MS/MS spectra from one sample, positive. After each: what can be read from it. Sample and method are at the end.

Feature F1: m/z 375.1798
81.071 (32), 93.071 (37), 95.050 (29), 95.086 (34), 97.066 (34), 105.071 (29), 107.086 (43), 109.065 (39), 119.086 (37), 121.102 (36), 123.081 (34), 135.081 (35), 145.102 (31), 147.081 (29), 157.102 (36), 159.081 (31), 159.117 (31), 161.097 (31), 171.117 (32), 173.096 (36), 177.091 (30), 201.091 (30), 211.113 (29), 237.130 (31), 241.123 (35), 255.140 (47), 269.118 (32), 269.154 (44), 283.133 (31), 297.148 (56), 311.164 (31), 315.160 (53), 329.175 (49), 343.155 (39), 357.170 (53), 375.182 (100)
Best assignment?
C21H27O6+; most likely C21H26O6 as [M+H]+. No structure assigned. RT 507 s.
Annotated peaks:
m/z 81.071 C6H9+
m/z 93.071 C7H9+
m/z 95.050 C6H7O+
m/z 95.086 C7H11+
m/z 97.066 C6H9O+
m/z 105.071 C8H9+
m/z 107.086 C8H11+
m/z 109.065 C7H9O+
m/z 119.086 C9H11+
m/z 147.081 C10H11O+
m/z 157.102 C12H13+
m/z 159.081 C11H11O+
m/z 159.117 C12H15+
m/z 161.097 C11H13O+
m/z 171.117 C13H15+
m/z 173.096 C12H13O+
m/z 177.091 C11H13O2+
m/z 201.091 C13H13O2+
m/z 211.113 C15H15O+
m/z 241.123 C16H17O2+
m/z 255.140 C17H19O2+
m/z 269.118 C17H17O3+
m/z 269.154 C18H21O2+
m/z 283.133 C18H19O3+ (loss of C3H8O3)
m/z 311.164 C20H23O3+ (loss of CH2O2 + H2O)
m/z 315.160 C19H23O4+ (loss of C2H4O2)
m/z 329.175 C20H25O4+ (loss of CH2O2)
m/z 343.155 C20H23O5+ (loss of CH4O)
m/z 357.170 C21H25O5+ (loss of H2O)
m/z 375.182 C21H27O6+ precursor

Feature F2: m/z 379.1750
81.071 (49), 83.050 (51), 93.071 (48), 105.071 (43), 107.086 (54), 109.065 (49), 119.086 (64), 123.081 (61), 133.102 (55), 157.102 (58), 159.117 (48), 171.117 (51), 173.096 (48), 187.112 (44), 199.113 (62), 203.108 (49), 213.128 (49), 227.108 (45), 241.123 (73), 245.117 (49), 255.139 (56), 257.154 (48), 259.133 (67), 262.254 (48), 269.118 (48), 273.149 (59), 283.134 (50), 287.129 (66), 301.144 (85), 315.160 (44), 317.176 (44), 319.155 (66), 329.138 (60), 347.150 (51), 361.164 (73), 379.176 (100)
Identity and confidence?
C20H27O7+; most likely C20H26O7 as [M+H]+. No structure assigned. RT 512 s.
Annotated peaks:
m/z 81.071 C6H9+
m/z 83.050 C5H7O+
m/z 93.071 C7H9+
m/z 105.071 C8H9+
m/z 107.086 C8H11+
m/z 109.065 C7H9O+
m/z 119.086 C9H11+
m/z 157.102 C12H13+
m/z 159.117 C12H15+
m/z 171.117 C13H15+
m/z 173.096 C12H13O+
m/z 187.112 C13H15O+
m/z 199.113 C14H15O+
m/z 203.108 C13H15O2+
m/z 213.128 C15H17O+
m/z 227.108 C15H15O2+
m/z 241.123 C16H17O2+
m/z 255.139 C17H19O2+
m/z 257.154 C17H21O2+
m/z 259.133 C16H19O3+
m/z 269.118 C17H17O3+
m/z 273.149 C17H21O3+
m/z 283.134 C18H19O3+ (loss of C2H8O4)
m/z 287.129 C17H19O4+ (loss of C3H8O3)
m/z 301.144 C18H21O4+ (loss of C2H6O3)
m/z 315.160 C19H23O4+ (loss of CH2O2 + H2O)
m/z 317.176 C19H25O4+ (loss of CH2O3)
m/z 319.155 C18H23O5+ (loss of C2H4O2)
m/z 347.150 C19H23O6+ (loss of CH4O)
m/z 379.176 C20H27O7+ precursor

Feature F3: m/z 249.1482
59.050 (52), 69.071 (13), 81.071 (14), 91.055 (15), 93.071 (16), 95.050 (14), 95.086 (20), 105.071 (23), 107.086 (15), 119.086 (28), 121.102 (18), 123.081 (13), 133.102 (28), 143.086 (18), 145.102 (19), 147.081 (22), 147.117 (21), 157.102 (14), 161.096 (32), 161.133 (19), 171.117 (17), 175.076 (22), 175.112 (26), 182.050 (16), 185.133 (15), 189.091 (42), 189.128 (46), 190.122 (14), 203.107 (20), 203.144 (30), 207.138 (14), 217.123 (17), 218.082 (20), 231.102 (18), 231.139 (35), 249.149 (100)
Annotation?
C15H21O3+; most likely C15H20O3 as [M+H]+. No structure assigned. RT 529 s.
Annotated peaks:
m/z 59.050 C3H7O+
m/z 69.071 C5H9+
m/z 81.071 C6H9+
m/z 91.055 C7H7+
m/z 93.071 C7H9+
m/z 95.050 C6H7O+
m/z 95.086 C7H11+
m/z 105.071 C8H9+
m/z 107.086 C8H11+
m/z 119.086 C9H11+
m/z 143.086 C11H11+
m/z 147.081 C10H11O+
m/z 147.117 C11H15+
m/z 157.102 C12H13+ (loss of C3H8O3)
m/z 161.096 C11H13O+ (loss of C4H8O2)
m/z 161.133 C12H17+ (loss of C3H4O3)
m/z 171.117 C13H15+ (loss of C2H6O3)
m/z 175.076 C11H11O2+ (loss of C4H10O)
m/z 175.112 C12H15O+ (loss of C3H6O2)
m/z 185.133 C14H17+ (loss of CH2O2 + H2O)
m/z 189.091 C12H13O2+ (loss of C3H8O)
m/z 189.128 C13H17O+ (loss of C2H4O2)
m/z 203.107 C13H15O2+ (loss of C2H6O)
m/z 203.144 C14H19O+ (loss of CH2O2)
m/z 207.138 C13H19O2+ (loss of C2H2O)
m/z 217.123 C14H17O2+ (loss of CH4O)
m/z 231.139 C15H19O2+ (loss of H2O)
m/z 249.149 C15H21O3+ precursor

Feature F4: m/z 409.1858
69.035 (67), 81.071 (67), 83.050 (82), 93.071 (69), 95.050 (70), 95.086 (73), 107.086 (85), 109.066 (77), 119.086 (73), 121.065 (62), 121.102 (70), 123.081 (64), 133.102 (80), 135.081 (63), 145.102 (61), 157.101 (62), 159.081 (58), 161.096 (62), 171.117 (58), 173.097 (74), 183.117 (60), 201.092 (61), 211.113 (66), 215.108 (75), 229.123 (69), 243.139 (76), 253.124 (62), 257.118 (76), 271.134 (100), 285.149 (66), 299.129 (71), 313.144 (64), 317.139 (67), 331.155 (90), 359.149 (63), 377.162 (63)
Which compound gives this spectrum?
C21H29O8+; most likely C21H28O8 as [M+H]+. No structure assigned. RT 531 s.
Annotated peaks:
m/z 69.035 C4H5O+
m/z 81.071 C6H9+
m/z 83.050 C5H7O+
m/z 93.071 C7H9+
m/z 95.050 C6H7O+
m/z 95.086 C7H11+
m/z 107.086 C8H11+
m/z 109.066 C7H9O+
m/z 119.086 C9H11+
m/z 121.065 C8H9O+
m/z 157.101 C12H13+
m/z 159.081 C11H11O+
m/z 161.096 C11H13O+
m/z 171.117 C13H15+
m/z 173.097 C12H13O+
m/z 183.117 C14H15+
m/z 201.092 C13H13O2+
m/z 211.113 C15H15O+
m/z 215.108 C14H15O2+
m/z 229.123 C15H17O2+
m/z 243.139 C16H19O2+
m/z 257.118 C16H17O3+
m/z 271.134 C17H19O3+
m/z 285.149 C18H21O3+
m/z 299.129 C18H19O4+
m/z 313.144 C19H21O4+ (loss of C2H8O4)
m/z 317.139 C18H21O5+ (loss of C3H8O3)
m/z 331.155 C19H23O5+ (loss of C2H6O3)
m/z 359.149 C20H23O6+ (loss of CH6O2)
m/z 377.162 C20H25O7+ (loss of CH4O)

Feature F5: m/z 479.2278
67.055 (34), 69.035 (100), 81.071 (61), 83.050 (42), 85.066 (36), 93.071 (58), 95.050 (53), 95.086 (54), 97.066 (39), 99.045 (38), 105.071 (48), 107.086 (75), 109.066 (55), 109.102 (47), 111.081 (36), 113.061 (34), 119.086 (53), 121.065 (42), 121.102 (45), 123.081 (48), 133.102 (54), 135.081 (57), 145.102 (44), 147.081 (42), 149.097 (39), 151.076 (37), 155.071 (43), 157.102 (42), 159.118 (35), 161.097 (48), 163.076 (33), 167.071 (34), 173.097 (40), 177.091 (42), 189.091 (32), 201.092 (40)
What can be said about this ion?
C25H35O9+; most likely C25H34O9 as [M+H]+. No structure assigned. RT 537 s.
Annotated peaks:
m/z 67.055 C5H7+
m/z 69.035 C4H5O+
m/z 81.071 C6H9+
m/z 83.050 C5H7O+
m/z 85.066 C5H9O+
m/z 93.071 C7H9+
m/z 95.050 C6H7O+
m/z 95.086 C7H11+
m/z 97.066 C6H9O+
m/z 99.045 C5H7O2+
m/z 105.071 C8H9+
m/z 107.086 C8H11+
m/z 109.066 C7H9O+
m/z 109.102 C8H13+
m/z 111.081 C7H11O+
m/z 113.061 C6H9O2+
m/z 119.086 C9H11+
m/z 121.065 C8H9O+
m/z 147.081 C10H11O+
m/z 149.097 C10H13O+
m/z 151.076 C9H11O2+
m/z 155.071 C8H11O3+
m/z 157.102 C12H13+
m/z 159.118 C12H15+
m/z 161.097 C11H13O+
m/z 163.076 C10H11O2+
m/z 167.071 C9H11O3+
m/z 173.097 C12H13O+
m/z 177.091 C11H13O2+
m/z 189.091 C12H13O2+
m/z 201.092 C13H13O2+

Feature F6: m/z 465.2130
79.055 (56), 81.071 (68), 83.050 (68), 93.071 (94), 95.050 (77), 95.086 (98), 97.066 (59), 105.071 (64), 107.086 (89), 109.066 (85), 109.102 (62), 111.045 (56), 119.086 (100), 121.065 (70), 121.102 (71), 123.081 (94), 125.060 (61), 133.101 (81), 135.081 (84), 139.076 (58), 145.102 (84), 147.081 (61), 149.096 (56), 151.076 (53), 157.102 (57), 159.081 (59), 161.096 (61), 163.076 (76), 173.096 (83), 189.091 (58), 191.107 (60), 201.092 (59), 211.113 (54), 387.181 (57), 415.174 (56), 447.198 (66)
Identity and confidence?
C24H33O9+; most likely C24H32O9 as [M+H]+. No structure assigned. RT 545 s.
Annotated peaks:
m/z 79.055 C6H7+
m/z 81.071 C6H9+
m/z 83.050 C5H7O+
m/z 93.071 C7H9+
m/z 95.050 C6H7O+
m/z 95.086 C7H11+
m/z 97.066 C6H9O+
m/z 105.071 C8H9+
m/z 107.086 C8H11+
m/z 109.066 C7H9O+
m/z 109.102 C8H13+
m/z 111.045 C6H7O2+
m/z 119.086 C9H11+
m/z 121.065 C8H9O+
m/z 125.060 C7H9O2+
m/z 139.076 C8H11O2+
m/z 147.081 C10H11O+
m/z 149.096 C10H13O+
m/z 151.076 C9H11O2+
m/z 157.102 C12H13+
m/z 159.081 C11H11O+
m/z 161.096 C11H13O+
m/z 163.076 C10H11O2+
m/z 173.096 C12H13O+
m/z 189.091 C12H13O2+
m/z 191.107 C12H15O2+
m/z 201.092 C13H13O2+
m/z 211.113 C15H15O+
m/z 387.181 C22H27O6+ (loss of C2H6O3)

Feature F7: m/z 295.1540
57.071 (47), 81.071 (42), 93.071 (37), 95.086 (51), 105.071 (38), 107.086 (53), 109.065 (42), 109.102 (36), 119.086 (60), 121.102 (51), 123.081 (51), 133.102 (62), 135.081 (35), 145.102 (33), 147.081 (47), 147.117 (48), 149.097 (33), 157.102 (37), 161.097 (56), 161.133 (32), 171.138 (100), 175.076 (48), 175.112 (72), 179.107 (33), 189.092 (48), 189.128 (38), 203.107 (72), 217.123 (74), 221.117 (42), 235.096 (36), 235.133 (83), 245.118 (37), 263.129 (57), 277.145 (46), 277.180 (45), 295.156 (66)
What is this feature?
C16H23O5+; most likely C16H22O5 as [M+H]+. No structure assigned. RT 550 s.
Annotated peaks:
m/z 57.071 C4H9+
m/z 81.071 C6H9+
m/z 93.071 C7H9+
m/z 95.086 C7H11+
m/z 105.071 C8H9+
m/z 107.086 C8H11+
m/z 109.065 C7H9O+
m/z 109.102 C8H13+
m/z 119.086 C9H11+
m/z 147.081 C10H11O+
m/z 147.117 C11H15+
m/z 149.097 C10H13O+
m/z 157.102 C12H13+
m/z 161.097 C11H13O+
m/z 161.133 C12H17+
m/z 171.138 C10H19O2+
m/z 175.076 C11H11O2+
m/z 175.112 C12H15O+
m/z 179.107 C11H15O2+
m/z 189.092 C12H13O2+
m/z 189.128 C13H17O+
m/z 217.123 C14H17O2+ (loss of C2H6O3)
m/z 245.118 C15H17O3+ (loss of CH6O2)
m/z 263.129 C15H19O4+ (loss of CH4O)
m/z 277.145 C16H21O4+ (loss of H2O)
m/z 295.156 C16H23O5+ precursor
Chance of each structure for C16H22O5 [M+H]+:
COC12CC34OC3CCC(C)C4(C)C(O)C1=C(C)C(=O)O2 (14%)
not listed (86%)

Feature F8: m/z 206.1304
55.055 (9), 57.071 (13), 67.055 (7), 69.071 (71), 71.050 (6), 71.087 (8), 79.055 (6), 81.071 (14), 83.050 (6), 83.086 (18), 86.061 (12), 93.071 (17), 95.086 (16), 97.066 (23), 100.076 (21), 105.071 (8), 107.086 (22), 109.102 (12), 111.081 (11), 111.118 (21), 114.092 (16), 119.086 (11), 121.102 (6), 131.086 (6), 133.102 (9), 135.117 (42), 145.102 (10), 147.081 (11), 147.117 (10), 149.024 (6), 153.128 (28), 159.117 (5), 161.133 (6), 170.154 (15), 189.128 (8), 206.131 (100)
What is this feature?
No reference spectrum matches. No formula scored well. Neutral losses: HCl to 170.154. Small ions: 161.133 C12H17+, 159.117 C12H15+, 147.117 C11H15+, 135.117 C10H15+, 131.086 C10H11+, 119.086 C9H11+, 114.092 C6H12NO+, 111.118 C8H15+, 111.081 C7H11O+, 109.102 C8H13+, 107.086 C8H11+, 105.071 C8H9+, 100.076 C5H10NO+, 97.066 C6H9O+, 95.086 C7H11+, 93.071 C7H9+, 86.061 C4H8NO+, 83.086 C6H11+, 83.050 C5H7O+, 81.071 C6H9+, 79.055 C6H7+, 71.050 C4H7O+. RT 550 s.

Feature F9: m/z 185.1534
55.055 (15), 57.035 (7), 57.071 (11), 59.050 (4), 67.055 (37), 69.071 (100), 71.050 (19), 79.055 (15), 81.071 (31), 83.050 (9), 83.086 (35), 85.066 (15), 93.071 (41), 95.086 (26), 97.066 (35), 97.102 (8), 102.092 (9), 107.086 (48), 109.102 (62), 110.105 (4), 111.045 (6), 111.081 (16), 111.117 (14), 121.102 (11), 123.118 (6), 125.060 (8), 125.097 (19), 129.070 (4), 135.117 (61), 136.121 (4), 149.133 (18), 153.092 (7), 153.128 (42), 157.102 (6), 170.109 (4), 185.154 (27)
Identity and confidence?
C11H21O2+; most likely C11H20O2 as [M+H]+. No structure assigned. RT 563 s.
Annotated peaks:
m/z 55.055 C4H7+
m/z 57.035 C3H5O+
m/z 57.071 C4H9+
m/z 59.050 C3H7O+
m/z 67.055 C5H7+
m/z 69.071 C5H9+
m/z 71.050 C4H7O+
m/z 79.055 C6H7+
m/z 81.071 C6H9+
m/z 83.050 C5H7O+
m/z 83.086 C6H11+
m/z 85.066 C5H9O+
m/z 93.071 C7H9+ (loss of C4H12O2)
m/z 95.086 C7H11+ (loss of C4H10O2)
m/z 97.066 C6H9O+ (loss of C5H12O)
m/z 97.102 C7H13+ (loss of C4H8O2)
m/z 107.086 C8H11+ (loss of C3H10O2)
m/z 109.102 C8H13+ (loss of C3H8O2)
m/z 111.081 C7H11O+ (loss of C4H10O)
m/z 111.117 C8H15+ (loss of C3H6O2)
m/z 123.118 C9H15+ (loss of C2H6O2)
m/z 125.097 C8H13O+ (loss of C3H8O)
m/z 135.117 C10H15+ (loss of CH6O2)
m/z 149.133 C11H17+ (loss of 2 H2O)
m/z 153.128 C10H17O+ (loss of CH4O)
m/z 185.154 C11H21O2+ precursor

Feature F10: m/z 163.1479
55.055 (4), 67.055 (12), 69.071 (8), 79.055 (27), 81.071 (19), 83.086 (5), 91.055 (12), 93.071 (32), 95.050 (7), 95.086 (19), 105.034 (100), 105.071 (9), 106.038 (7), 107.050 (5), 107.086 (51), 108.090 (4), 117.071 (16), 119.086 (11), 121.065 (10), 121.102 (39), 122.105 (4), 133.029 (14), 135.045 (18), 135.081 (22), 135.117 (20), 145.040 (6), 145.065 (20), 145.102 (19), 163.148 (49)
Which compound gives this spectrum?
Composition C12H19+; not identified further. RT 564 s.
Annotated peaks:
m/z 67.055 C5H7+ (loss of C7H12)
m/z 69.071 C5H9+ (loss of C7H10)
m/z 79.055 C6H7+ (loss of C6H12)
m/z 81.071 C6H9+ (loss of C6H10)
m/z 83.086 C6H11+ (loss of C6H8)
m/z 91.055 C7H7+ (loss of C5H12)
m/z 93.071 C7H9+ (loss of C5H10)
m/z 95.086 C7H11+ (loss of C5H8)
m/z 105.071 C8H9+ (loss of C4H10)
m/z 107.086 C8H11+ (loss of C4H8)
m/z 119.086 C9H11+ (loss of C3H8)
m/z 135.117 C10H15+ (loss of C2H4)
m/z 163.148 C12H19+ precursor

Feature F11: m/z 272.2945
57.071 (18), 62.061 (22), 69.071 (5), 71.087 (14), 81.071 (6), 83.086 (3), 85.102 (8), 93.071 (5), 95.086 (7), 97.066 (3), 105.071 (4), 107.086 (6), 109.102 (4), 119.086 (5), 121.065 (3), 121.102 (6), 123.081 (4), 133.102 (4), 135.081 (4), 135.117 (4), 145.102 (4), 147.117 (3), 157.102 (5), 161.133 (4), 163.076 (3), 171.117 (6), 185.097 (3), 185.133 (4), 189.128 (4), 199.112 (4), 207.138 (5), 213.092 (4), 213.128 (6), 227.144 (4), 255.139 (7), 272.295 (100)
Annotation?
Best ion formula, uncertain: C17H38NO+. RT 580 s.

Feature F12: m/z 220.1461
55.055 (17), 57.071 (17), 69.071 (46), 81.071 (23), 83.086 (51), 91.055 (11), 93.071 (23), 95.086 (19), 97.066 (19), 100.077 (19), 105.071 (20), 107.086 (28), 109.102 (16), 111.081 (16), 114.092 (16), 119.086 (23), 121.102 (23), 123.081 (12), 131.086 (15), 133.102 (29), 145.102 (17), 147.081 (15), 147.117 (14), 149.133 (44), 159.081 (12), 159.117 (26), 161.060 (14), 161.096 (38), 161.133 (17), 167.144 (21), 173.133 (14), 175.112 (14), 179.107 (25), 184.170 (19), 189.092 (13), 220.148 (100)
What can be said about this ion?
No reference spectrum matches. No formula scored well. Neutral losses: HCl to 184.170. Small ions: 173.133 C13H17+, 161.133 C12H17+, 159.117 C12H15+, 149.133 C11H17+, 147.117 C11H15+, 131.086 C10H11+, 119.086 C9H11+, 114.092 C6H12NO+, 111.081 C7H11O+, 109.102 C8H13+, 107.086 C8H11+, 105.071 C8H9+, 100.077 C5H10NO+, 97.066 C6H9O+, 95.086 C7H11+, 93.071 C7H9+, 91.055 C7H7+, 83.086 C6H11+, 81.071 C6H9+. Possible markers: 91.055 (benzyl or tropylium). RT 586 s.

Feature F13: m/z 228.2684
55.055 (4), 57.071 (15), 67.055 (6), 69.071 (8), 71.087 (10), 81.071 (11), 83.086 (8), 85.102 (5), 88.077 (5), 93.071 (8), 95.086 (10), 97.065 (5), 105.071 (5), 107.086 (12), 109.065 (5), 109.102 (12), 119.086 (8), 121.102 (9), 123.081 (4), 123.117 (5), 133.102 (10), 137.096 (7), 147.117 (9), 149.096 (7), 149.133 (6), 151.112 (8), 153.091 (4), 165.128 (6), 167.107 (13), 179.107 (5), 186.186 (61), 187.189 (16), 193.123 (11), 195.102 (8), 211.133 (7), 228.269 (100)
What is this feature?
Best ion formula, uncertain: C15H34N+. RT 594 s.

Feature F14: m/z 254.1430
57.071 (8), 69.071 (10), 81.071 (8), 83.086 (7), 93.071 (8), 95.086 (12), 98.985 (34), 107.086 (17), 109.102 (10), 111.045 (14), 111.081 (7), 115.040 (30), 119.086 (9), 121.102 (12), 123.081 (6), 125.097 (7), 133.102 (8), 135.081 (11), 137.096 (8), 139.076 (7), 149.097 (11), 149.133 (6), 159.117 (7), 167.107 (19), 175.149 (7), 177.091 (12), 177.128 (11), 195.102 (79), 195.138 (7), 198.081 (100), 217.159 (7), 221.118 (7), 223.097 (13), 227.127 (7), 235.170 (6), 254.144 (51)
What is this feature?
Best ion formula, uncertain: C11H20N5S+. This scan alone may not settle the call. Much of the strong signal is not assigned to this ion. RT 595 s.

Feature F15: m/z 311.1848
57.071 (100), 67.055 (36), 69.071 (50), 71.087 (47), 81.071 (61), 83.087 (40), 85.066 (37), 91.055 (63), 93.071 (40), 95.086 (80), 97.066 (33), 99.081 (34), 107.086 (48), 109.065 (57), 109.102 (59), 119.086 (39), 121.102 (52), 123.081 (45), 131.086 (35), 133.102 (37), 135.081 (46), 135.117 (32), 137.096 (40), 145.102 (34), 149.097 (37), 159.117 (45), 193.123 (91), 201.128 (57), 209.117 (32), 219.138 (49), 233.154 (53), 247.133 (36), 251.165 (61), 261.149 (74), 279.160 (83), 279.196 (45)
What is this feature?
C17H27O5+; most likely C17H26O5 as [M+H]+. No structure assigned. RT 619 s.
Annotated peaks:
m/z 57.071 C4H9+
m/z 67.055 C5H7+
m/z 69.071 C5H9+
m/z 71.087 C5H11+
m/z 81.071 C6H9+
m/z 83.087 C6H11+
m/z 85.066 C5H9O+
m/z 91.055 C7H7+
m/z 93.071 C7H9+
m/z 95.086 C7H11+
m/z 97.066 C6H9O+
m/z 99.081 C6H11O+
m/z 107.086 C8H11+
m/z 109.065 C7H9O+
m/z 109.102 C8H13+
m/z 119.086 C9H11+
m/z 131.086 C10H11+
m/z 135.117 C10H15+
m/z 137.096 C9H13O+
m/z 149.097 C10H13O+
m/z 159.117 C12H15+
m/z 193.123 C12H17O2+
m/z 201.128 C14H17O+
m/z 219.138 C14H19O2+ (loss of C3H8O3)
m/z 233.154 C15H21O2+ (loss of C2H6O3)
m/z 247.133 C15H19O3+ (loss of C2H8O2)
m/z 251.165 C15H23O3+ (loss of C2H4O2)
m/z 261.149 C16H21O3+ (loss of CH6O2)
m/z 279.160 C16H23O4+ (loss of CH4O)

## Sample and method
Listed for the study as a whole: Synechococcus, environmental samples
MS platform: Q Exactive
Material: marine DOM
Method: Pos mode, MS2
Study: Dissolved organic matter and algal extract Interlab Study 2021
